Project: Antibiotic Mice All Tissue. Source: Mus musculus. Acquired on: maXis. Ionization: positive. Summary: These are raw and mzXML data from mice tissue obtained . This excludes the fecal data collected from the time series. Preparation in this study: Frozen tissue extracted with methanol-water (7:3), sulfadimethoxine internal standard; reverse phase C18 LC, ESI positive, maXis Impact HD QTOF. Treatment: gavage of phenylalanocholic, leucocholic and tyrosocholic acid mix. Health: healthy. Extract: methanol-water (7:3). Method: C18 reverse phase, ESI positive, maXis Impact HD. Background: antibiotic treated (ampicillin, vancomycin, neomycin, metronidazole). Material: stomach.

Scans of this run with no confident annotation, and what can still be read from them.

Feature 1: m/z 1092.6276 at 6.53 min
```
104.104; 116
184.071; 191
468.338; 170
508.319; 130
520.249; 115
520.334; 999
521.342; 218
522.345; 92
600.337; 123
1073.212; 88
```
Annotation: Tentative composition C56H97NNaO14P2+. Another ion of the same compound would help confirm this. Some main peaks are unassigned, so the spectrum may be mixed.

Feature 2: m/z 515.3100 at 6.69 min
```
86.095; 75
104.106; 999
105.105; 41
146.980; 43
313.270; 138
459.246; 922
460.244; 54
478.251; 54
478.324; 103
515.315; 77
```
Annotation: Mass differences fit C4H8 to 459.246. Small ions: 104.106 C5H14NO+, 86.095 C5H12N+. Possible markers: 104.106 (choline). Tentative formulas, best first: C29H43N2O6+, score 0.09.

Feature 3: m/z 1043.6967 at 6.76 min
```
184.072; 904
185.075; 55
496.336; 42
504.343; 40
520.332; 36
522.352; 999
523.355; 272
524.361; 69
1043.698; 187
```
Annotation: Ion formula C52H105N2O14P2+; adduct and structure open. Some main peaks are unassigned, so the spectrum may be mixed.

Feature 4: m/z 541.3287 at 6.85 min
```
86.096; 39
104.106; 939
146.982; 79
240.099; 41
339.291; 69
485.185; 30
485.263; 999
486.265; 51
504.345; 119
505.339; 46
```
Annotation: Mass differences fit C4H8 to 485.263. Small ions: 104.106 C5H14NO+. Possible markers: 104.106 (choline).

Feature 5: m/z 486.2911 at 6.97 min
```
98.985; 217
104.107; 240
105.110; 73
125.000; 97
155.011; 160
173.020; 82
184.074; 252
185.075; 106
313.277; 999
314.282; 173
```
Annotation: Tentatively the lipid LPE O-18:2 (C23H46NO6P, [M+Na]+). Another ion of the same compound would help confirm this.

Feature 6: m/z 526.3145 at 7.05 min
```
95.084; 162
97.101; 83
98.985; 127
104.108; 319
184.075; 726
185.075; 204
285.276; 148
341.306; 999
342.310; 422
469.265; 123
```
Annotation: Fragments: 341.306 C21H41O3+, 184.075 C12H10NO+, 104.108 C5H14NO+. Tentatively the lipid LPS 18:0 (C24H48NO9P, [M+H]+).

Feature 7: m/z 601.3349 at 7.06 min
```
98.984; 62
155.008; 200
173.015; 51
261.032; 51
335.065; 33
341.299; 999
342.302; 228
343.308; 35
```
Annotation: Assigned ions: 155.008 C3H8O5P+, 98.984 H4O4P+. Ion formula C27H54O12P+; adduct and structure open.

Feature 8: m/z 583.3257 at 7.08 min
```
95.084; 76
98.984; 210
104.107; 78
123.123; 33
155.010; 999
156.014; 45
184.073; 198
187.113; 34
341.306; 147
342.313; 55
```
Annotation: Likely the lipid LPI 18:0 (C27H53O12P, [M+H-H2O]+). This scan alone may not settle the call.

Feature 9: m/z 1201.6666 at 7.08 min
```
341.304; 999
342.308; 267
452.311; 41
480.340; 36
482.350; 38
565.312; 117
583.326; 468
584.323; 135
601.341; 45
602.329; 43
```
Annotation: Tentative composition C54H107O24P2+.

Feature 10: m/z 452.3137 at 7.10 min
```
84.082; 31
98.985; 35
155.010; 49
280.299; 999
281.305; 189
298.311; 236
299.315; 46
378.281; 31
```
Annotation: Likely the lipid LPE O-17:1 (C22H46NO6P, [M+H]+). This scan alone may not settle the call.

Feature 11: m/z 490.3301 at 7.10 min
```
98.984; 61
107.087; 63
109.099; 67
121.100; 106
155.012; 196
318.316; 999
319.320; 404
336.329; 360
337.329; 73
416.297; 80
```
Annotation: C25H49NO6P+; most likely C25H48NO6P as [M+H]+. No structure assigned. Class: Glycerophospholipids. This scan alone may not settle the call.

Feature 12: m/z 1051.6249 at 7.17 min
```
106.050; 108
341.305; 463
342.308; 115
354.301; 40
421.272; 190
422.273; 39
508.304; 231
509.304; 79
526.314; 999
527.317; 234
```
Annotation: Ion formula C48H97N2O18P2+; adduct and structure open. Some main peaks are unassigned, so the spectrum may be mixed.

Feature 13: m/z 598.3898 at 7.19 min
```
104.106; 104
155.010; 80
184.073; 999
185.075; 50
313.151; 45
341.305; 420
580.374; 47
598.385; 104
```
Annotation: Assigned ions: 341.305 C21H41O3+, 155.010 C3H8O5P+, 104.106 C5H14NO+. Tentatively the lipid LPC 24:5 (C32H56NO7P, [M+H]+).

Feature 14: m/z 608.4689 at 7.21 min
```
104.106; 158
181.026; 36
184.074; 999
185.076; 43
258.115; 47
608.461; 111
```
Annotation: Likely the lipid LPC 24:0 (C32H66NO7P, [M+H]+).

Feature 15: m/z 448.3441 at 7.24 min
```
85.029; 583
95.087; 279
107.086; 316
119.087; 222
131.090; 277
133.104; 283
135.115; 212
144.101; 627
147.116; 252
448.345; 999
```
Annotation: Ion formula C27H46NO4+; adduct and structure open. This scan alone may not settle the call.

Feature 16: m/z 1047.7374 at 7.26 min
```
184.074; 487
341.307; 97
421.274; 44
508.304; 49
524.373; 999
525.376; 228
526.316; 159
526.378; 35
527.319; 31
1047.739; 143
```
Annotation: Tentative composition C52H109N2O14P2+. Some main peaks are unassigned, so the spectrum may be mixed.

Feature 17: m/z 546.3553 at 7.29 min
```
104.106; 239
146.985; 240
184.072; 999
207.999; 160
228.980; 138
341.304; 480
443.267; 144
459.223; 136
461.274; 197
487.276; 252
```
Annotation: Fragments: 487.276 C25H44O7P+, 341.304 C21H41O3+, 184.072 C5H15NO4P+, 146.985 C4H4O4P+. Tentative composition C28H53NO7P+. Class: Glycerophospholipids.

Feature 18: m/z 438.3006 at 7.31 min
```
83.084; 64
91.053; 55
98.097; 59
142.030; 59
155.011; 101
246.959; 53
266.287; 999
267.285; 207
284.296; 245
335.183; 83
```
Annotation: Small ions: 98.097 C6H12N+, 83.084 C6H11+.

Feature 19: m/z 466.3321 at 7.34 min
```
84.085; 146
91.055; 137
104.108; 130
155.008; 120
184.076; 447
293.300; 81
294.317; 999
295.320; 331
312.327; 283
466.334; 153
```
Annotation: Tentative composition C23H49NO6P+. This scan alone may not settle the call.

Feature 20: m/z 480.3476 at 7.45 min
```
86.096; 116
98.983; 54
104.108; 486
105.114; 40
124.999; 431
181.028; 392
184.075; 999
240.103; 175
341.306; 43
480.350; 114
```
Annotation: Main product ions: 124.999 C2H6O4P+, 104.108 C5H14NO+, 98.983 H4O4P+, 86.096 C5H12N+. C24H51NO6P+; most likely C24H50NO6P as [M+H]+. No structure assigned.

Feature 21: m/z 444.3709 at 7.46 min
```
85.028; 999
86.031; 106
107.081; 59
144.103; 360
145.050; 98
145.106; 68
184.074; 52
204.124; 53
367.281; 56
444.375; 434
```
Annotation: Ion formula C25H50NO5+; adduct and structure open. This scan alone may not settle the call.

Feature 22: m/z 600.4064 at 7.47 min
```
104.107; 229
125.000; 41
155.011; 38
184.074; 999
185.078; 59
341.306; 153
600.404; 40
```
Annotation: Main product ions: 125.000 C2H6O4P+, 104.107 C5H14NO+. Tentatively the lipid LPC 24:4 (C32H58NO7P, [M+H]+).

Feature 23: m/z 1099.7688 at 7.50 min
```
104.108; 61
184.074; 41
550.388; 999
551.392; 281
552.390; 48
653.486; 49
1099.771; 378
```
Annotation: Tentative composition C56H113N2O14P2+. Another ion of the same compound would help confirm this. Some main peaks are unassigned, so the spectrum may be mixed.

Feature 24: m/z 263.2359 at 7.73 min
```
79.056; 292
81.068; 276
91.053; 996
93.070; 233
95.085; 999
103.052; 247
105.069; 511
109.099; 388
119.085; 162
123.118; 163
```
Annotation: Tentative composition C18H31O+.

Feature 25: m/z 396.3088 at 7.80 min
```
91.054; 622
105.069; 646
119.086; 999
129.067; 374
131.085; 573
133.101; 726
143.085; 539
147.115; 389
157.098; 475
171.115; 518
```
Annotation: Main product ions: 133.101 C10H13+, 119.086 C9H11+, 105.069 C8H9+. Tentatively the lipid MG 20:4 (C23H38O4, [M+NH4]+).

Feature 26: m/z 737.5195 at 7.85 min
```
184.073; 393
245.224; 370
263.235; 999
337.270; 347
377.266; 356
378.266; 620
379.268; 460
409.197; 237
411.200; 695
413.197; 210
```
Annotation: Likely the lipid SM 36:6;O3 (C41H73N2O7P, [M+H]+). This scan alone may not settle the call.

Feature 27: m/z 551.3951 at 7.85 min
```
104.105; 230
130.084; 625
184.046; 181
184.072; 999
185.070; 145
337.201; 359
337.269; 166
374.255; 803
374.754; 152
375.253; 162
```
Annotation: Small ions: 104.105 C5H14NO+. Possible markers: 104.105 (choline).

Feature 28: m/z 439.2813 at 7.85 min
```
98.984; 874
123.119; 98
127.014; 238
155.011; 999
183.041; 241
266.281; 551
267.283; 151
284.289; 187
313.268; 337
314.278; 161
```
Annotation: Fragments: 183.041 C5H12O5P+, 127.014 C2H8O4P+, 98.984 H4O4P+. C21H44O7P+; most likely C21H43O7P as [M+H]+. No structure assigned. Class: Glycerophospholipids.
Possible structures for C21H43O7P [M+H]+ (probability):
  CCCCCCCCCCCCCCCC(=O)OCC(O)COP(=O)(O)OCC 0.07
  none of these 0.93

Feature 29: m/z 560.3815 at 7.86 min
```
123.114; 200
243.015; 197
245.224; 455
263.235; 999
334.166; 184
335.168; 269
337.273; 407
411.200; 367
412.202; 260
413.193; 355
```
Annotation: No confident match or formula.

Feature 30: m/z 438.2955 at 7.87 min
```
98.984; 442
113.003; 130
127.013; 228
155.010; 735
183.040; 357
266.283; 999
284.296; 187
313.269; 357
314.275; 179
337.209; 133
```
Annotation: Fragments: 266.283 C18H36N+, 183.040 C5H12O5P+, 155.010 C3H8O5P+, 98.984 H4O4P+. C21H45NO6P+; most likely C21H44NO6P as [M+H]+. No structure assigned. Class: Glycerophospholipids.
